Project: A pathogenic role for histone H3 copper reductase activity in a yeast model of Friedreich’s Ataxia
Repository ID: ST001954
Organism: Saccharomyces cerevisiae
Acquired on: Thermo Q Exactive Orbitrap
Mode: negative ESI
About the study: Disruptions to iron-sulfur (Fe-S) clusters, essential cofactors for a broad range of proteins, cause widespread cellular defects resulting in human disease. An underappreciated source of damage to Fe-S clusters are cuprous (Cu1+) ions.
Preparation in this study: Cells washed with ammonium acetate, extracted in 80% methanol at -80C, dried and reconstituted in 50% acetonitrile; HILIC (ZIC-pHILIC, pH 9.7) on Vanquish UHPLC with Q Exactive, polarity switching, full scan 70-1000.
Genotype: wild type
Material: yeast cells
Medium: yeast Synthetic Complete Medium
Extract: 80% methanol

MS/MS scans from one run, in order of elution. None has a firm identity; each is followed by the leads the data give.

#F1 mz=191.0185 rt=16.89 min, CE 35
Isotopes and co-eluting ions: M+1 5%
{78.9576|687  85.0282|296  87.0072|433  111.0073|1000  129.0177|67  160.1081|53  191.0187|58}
Composition C6H7O7-; not identified further. This scan alone may not settle the call.

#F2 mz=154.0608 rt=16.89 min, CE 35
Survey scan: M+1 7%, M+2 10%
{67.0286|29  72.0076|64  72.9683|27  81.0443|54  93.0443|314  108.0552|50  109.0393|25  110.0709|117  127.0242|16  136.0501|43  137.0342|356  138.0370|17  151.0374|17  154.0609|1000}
Best ion formula, uncertain: C6H8N3O2-. This spectrum alone may not be enough to confirm it.

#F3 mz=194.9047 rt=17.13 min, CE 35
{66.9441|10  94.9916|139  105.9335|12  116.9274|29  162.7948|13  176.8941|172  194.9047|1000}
Reads as inorganic or metal-containing ion.

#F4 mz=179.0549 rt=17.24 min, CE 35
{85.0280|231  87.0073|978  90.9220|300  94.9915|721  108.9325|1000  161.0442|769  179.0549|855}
Best ion formula, uncertain: C6H11O6-. This scan alone may not settle the call. The spectrum may be mixed.

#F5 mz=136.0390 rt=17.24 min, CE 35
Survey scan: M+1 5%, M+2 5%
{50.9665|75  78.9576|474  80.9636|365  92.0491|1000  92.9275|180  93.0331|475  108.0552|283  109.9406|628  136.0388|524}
Mass differences fit HNCO to 93.0331, CO2 to 92.0491.

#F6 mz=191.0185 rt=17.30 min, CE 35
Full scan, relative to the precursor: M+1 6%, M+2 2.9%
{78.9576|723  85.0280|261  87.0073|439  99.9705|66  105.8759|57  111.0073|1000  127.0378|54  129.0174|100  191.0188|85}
Best ion formula, uncertain: C6H7O7-. This spectrum alone may not be enough to confirm it. Much of the strong signal is not assigned to this ion.

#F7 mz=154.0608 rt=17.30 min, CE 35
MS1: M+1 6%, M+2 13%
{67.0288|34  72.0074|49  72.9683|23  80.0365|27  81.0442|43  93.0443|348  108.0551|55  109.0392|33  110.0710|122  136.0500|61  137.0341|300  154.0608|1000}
Best ion formula, uncertain: C6H8N3O2-. This spectrum alone may not be enough to confirm it.

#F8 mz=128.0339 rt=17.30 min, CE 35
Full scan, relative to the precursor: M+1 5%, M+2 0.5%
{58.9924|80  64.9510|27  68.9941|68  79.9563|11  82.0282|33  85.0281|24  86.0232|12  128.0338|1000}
Mass differences fit C2H2O to 86.0232, HNCO to 85.0281, CH2O2 to 82.0282.

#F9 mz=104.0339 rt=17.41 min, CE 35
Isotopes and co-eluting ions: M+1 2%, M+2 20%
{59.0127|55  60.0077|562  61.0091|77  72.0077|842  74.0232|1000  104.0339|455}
Mass differences fit CH2O to 74.0232, CH4O to 72.0077. Low-mass fragments fit 59.0127 C2H3O2-.

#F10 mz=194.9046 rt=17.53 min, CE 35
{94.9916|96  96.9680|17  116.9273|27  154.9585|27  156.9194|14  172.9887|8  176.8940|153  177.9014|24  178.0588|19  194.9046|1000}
Reads as inorganic or metal-containing ion.

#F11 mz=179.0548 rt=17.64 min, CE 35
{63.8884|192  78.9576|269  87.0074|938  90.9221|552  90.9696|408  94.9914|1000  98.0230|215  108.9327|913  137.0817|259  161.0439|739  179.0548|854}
Best ion formula, uncertain: C6H11O6-. This scan alone may not settle the call. Much of the strong signal is not assigned to this ion. The spectrum may be mixed.

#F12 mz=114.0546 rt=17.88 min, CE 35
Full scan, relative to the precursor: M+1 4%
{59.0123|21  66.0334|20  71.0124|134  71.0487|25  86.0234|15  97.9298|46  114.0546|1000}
Mass differences fit C2H4 to 86.0234, HNCO to 71.0487. Low-mass fragments fit 86.0234 C3H4NO2-.

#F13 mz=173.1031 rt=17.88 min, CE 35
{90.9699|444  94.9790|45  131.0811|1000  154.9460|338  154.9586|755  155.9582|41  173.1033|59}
Best ion formula, uncertain: C6H13N4O2-. This spectrum alone may not be enough to confirm it. Much of the strong signal is not assigned to this ion. The spectrum may be mixed.

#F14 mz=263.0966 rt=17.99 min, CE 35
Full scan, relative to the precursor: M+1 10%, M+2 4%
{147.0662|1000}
Candidate ion formulas, none certain: C11H19O5S-, score 0.19.

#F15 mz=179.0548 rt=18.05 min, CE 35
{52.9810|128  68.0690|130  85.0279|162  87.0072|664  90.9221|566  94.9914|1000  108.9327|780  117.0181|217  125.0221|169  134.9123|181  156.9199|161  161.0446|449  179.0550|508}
Best ion formula, uncertain: C6H11O6-. This scan alone may not settle the call. Much of the strong signal is not assigned to this ion. The spectrum may be mixed.

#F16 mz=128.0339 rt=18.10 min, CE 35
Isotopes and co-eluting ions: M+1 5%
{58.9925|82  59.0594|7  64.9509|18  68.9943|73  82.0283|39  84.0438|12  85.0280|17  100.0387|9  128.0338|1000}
Mass differences fit CO to 100.0387, HNCO to 85.0280, CO2 to 84.0438, CH2O2 to 82.0283.

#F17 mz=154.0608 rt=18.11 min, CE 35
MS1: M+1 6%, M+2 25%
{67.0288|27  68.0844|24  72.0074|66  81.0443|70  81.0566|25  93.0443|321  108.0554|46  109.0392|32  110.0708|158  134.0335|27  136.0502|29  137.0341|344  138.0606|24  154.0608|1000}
Best ion formula, uncertain: C6H8N3O2-. This spectrum alone may not be enough to confirm it.

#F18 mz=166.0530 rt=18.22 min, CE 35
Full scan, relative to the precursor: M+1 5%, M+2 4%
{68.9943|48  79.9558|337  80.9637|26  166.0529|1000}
Reads as inorganic or metal-containing ion. This scan alone may not settle the call.

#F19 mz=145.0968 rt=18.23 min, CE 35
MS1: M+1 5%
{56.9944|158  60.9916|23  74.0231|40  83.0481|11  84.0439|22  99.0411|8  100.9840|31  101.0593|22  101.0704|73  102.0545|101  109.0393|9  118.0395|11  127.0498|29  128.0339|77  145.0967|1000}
Best ion formula, uncertain: C6H13N2O2-. This spectrum alone may not be enough to confirm it.

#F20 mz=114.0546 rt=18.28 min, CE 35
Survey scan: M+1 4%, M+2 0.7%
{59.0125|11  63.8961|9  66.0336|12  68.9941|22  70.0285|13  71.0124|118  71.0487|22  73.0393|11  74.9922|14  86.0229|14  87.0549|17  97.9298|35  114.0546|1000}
Mass differences fit C2H4 to 86.0229, HNCO to 71.0487.

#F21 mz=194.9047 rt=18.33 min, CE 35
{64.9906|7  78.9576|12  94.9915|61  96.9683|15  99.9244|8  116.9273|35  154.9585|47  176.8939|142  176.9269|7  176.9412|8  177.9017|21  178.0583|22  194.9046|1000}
Reads as inorganic or metal-containing ion.

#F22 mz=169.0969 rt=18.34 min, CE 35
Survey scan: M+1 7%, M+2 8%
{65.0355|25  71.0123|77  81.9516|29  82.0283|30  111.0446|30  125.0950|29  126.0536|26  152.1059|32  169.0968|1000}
Best ion formula, uncertain: C8H13N2O2-. This spectrum alone may not be enough to confirm it.
